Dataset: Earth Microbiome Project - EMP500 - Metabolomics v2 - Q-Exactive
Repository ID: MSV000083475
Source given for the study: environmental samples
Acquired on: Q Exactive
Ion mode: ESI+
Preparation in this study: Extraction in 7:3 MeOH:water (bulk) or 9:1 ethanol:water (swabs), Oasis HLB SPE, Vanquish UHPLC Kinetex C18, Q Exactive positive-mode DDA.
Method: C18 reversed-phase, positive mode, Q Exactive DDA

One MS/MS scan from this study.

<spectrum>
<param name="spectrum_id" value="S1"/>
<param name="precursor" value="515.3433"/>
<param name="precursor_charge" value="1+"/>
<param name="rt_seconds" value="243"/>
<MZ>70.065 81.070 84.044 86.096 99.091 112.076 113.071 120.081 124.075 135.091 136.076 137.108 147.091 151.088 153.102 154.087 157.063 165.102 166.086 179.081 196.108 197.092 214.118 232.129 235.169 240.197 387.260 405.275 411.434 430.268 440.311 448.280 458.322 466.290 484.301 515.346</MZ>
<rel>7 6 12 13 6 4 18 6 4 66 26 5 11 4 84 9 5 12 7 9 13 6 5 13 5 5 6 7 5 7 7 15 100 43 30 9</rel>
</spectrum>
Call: C25H47N4O7+; most likely C25H46N4O7 as [M+H]+. No structure assigned. Estimated probability 0.76.
Annotated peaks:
  70.065 C4H8N+
  81.070 C6H9+
  84.044 C4H6NO+
  86.096 C5H12N+
  99.091 C5H11N2+
  112.076 C6H10NO+
  113.071 C5H9N2O+
  120.081 C8H10N+
  124.075 C7H10NO+
  135.091 C8H11N2+
  136.076 C8H10NO+
  137.108 C8H13N2+
  147.091 C9H11N2+
  153.102 C8H13N2O+
  154.087 C8H12NO2+
  165.102 C9H13N2O+
  166.086 C9H12NO2+
  179.081 C9H11N2O2+
  196.108 C9H14N3O2+
  197.092 C9H13N2O3+
  214.118 C9H16N3O3+
  232.129 C9H18N3O4+
  235.169 C15H23O2+
  387.260 C18H35N4O5+ (C7H12O2 lost)
  405.275 C23H37N2O4+ (C2H10N2O3 lost)
  430.268 C24H36N3O4+ (CH11NO3 lost)
  440.311 C23H42N3O5+ (C2H5NO2 lost)
  448.280 C24H38N3O5+ (CH9NO2 lost)
  458.322 C23H44N3O6+ (C2H3NO lost)
  466.290 C24H40N3O6+ (CH7NO lost)
  484.301 C24H42N3O7+ (CH5N lost)
  515.346 C25H47N4O7+ precursor
